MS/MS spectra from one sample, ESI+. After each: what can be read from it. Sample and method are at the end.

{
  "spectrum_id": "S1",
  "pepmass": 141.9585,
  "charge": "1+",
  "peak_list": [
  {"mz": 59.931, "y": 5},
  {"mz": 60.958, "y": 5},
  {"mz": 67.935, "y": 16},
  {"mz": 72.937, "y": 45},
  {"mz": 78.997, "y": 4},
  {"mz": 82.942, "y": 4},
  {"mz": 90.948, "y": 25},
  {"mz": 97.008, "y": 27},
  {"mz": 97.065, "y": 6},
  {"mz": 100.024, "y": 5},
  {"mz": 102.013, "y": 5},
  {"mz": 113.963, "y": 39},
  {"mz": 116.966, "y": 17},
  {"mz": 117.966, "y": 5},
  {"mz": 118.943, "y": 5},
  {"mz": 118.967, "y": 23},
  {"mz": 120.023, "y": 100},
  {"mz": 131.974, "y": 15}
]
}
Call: Likely inorganic or metal-containing ion. Estimated probability 0.80. Retention time: 131 s.

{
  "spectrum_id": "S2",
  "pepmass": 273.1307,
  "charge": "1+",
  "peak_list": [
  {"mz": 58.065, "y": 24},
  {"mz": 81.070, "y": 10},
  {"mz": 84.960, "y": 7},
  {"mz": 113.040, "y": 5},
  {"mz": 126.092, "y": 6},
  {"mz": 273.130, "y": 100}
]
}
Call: Likely inorganic or metal-containing ion. A better scan would help confirm this. Estimated probability 0.78. Retention time: 136 s.

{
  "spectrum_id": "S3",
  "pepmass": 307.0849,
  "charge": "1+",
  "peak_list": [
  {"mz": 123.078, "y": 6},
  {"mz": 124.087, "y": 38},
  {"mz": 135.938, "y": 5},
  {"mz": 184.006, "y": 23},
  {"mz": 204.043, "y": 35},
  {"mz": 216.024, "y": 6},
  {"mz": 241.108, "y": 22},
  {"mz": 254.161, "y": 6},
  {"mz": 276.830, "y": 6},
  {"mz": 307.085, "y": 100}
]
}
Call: [M+H]+ of C13H14N4O3S; best candidate, uncertain: Cc1cc(C)nc(NS(=O)(=O)c2ccc(NC=O)cc2)n1. Class: Benzene and substituted derivatives. Estimated probability 0.69. Retention time: 141 s.
Structure candidates for C13H14N4O3S [M+H]+, most likely first: Cc1cc(C)nc(NS(=O)(=O)c2ccc(NC=O)cc2)n1, p=69%; something else, p=31%
Peaks: 307.085 = C13H15N4O3S+ precursor; 241.108 = C13H13N4O+ loss of H2O2S; 204.043 = C6H10N3O3S+; 184.006 = C7H6NO3S+; 124.087 = C6H10N3+; 123.078 = C6H9N3+•

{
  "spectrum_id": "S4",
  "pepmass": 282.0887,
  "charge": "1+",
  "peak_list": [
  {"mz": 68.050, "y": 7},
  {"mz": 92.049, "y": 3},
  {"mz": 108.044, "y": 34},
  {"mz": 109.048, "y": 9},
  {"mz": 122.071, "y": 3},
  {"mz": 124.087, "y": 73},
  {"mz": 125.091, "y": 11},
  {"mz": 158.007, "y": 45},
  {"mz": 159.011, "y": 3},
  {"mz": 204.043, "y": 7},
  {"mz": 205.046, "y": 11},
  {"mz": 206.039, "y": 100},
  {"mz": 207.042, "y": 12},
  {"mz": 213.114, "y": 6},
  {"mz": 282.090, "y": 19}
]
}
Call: Fragments with one fitting formula: 124.087 C6H10N3+, 108.044 C6H6NO+, 68.050 C4H6N+. No formula scored well. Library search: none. Retention time: 142 s.

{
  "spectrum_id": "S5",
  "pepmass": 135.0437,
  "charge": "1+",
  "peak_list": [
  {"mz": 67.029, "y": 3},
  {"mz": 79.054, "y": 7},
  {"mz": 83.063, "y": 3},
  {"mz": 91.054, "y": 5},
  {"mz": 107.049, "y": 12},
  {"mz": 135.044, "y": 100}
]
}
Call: C8H7O2+; most likely C8H6O2 as [M+H]+. No structure assigned. Estimated probability 0.86. Retention time: 143 s.
Structure candidates for C8H6O2 [M+H]+, most likely first: Phthalaldehyde, O=Cc1ccccc1C=O, p=32%; 3-methylcyclopenta[b]furan-2-one, CC1=C2C=CC=C2OC1=O, p=8%; 1,3-dihydropentalene-2,5-dione, O=C1C=C2CC(=O)CC2=C1, p=6%; something else, p=54%
Peaks: 135.044 = C8H7O2+ precursor; 107.049 = C7H7O+ loss of CO; 91.054 = C7H7+ loss of CO2; 79.054 = C6H7+ loss of C2O2

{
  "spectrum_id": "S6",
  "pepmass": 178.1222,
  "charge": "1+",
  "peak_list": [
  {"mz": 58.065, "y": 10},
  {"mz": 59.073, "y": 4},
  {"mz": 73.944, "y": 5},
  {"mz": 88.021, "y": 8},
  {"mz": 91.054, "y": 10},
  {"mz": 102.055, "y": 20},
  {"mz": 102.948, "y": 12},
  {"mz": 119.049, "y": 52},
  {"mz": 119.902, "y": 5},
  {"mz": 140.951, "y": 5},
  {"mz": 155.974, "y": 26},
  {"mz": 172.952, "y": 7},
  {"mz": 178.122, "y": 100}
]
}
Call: Composition C11H16NO+; not identified further. Retention time: 144 s.

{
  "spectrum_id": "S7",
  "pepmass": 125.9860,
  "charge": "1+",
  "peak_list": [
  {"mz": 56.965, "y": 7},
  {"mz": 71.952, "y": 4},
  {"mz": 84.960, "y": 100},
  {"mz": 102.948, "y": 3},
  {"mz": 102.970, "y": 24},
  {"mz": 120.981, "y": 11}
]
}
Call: Probably not a sample metabolite as such: calcium adduct ion, CaC3H4NO2+. Estimated probability 0.65. Retention time: 144 s.

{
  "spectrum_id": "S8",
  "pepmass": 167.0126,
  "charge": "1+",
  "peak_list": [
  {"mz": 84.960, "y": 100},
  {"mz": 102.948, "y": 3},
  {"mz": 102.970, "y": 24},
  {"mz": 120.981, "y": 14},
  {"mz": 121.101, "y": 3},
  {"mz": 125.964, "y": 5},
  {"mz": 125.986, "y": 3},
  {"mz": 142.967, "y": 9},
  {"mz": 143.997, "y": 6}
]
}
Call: Likely inorganic or metal-containing ion. Estimated probability 0.80. Retention time: 145 s.

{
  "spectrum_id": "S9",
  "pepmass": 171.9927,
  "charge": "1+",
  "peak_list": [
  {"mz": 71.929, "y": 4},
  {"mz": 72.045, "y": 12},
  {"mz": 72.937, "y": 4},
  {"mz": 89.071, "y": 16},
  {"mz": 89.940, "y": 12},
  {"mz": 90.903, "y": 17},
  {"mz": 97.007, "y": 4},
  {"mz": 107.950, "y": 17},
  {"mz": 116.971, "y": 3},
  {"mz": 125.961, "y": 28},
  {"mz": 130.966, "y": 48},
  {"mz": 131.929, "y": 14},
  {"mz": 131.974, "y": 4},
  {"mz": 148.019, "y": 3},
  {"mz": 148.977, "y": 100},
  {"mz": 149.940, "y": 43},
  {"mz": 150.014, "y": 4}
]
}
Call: Likely inorganic or metal-containing ion. Estimated probability 0.80. Retention time: 147 s.

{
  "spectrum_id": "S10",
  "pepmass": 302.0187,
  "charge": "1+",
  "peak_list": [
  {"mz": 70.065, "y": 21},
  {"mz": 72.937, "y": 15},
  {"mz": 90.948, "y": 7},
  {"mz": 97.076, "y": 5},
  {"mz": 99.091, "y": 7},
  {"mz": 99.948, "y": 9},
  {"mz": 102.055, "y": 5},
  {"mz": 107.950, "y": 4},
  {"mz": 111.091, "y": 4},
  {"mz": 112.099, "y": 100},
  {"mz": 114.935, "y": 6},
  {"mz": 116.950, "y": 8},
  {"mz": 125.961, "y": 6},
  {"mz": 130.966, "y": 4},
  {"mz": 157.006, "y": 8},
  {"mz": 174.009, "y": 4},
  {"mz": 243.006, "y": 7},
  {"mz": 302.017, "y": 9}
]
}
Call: Fragments with one fitting formula: 99.091 C5H11N2+, 97.076 C5H9N2+, 70.065 C4H8N+. Possible markers: 70.065 (proline immonium). No formula scored well. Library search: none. Retention time: 148 s.

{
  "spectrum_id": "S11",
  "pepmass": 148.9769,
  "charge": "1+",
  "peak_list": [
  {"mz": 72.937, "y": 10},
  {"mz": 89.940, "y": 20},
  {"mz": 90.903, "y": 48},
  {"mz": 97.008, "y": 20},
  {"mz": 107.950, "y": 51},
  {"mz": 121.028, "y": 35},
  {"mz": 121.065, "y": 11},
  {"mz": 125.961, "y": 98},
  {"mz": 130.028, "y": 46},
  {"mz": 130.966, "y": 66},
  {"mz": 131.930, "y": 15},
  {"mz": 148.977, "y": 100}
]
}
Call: Likely inorganic or metal-containing ion. Estimated probability 0.80. Retention time: 149 s.

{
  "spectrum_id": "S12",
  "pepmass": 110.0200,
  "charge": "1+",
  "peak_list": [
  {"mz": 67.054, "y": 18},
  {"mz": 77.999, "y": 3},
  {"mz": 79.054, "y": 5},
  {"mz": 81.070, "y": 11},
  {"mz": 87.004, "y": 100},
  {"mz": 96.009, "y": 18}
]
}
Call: Probably not a sample metabolite as such: magnesium adduct ion, MgC2H4N3O+. A better scan would help confirm this. Estimated probability 0.90. Retention time: 150 s.

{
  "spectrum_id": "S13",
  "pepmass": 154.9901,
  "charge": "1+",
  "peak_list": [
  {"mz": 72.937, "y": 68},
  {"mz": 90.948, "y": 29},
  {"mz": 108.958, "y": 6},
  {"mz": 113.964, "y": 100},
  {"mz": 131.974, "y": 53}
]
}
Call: Likely inorganic or metal-containing ion. Estimated probability 0.80. Retention time: 150 s.

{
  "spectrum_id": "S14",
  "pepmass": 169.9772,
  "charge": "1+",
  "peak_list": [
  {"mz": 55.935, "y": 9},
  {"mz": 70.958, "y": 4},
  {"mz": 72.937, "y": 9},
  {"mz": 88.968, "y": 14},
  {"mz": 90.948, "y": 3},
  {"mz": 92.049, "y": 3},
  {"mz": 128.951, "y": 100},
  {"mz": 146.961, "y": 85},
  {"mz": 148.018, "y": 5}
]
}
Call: Likely inorganic or metal-containing ion. Estimated probability 0.80. Retention time: 150 s.

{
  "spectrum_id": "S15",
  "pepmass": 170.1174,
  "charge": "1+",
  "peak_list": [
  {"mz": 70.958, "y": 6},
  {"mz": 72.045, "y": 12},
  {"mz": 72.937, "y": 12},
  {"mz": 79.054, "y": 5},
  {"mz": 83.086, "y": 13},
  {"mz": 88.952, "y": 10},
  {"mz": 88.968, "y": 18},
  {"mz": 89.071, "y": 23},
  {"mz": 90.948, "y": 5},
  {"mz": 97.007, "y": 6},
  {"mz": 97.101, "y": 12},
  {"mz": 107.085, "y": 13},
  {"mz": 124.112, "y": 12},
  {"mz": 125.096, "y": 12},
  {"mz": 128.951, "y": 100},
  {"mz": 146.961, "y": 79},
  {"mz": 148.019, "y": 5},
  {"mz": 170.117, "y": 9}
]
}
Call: Composition C9H16NO2+; not identified further. Some main peaks are unassigned, so the spectrum may be mixed. Retention time: 154 s.

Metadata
Source: Homo sapiens
Acquired on: Q Exactive
Sample metadata: extract: methanol-water (4:1); sampling clock time: 11:15; clinical group: sleep deprivation; material: blood plasma; method: C18 positive mode Q Exactive; time: Visit1
Title: ONR Primary - Human-Plasma
Accession: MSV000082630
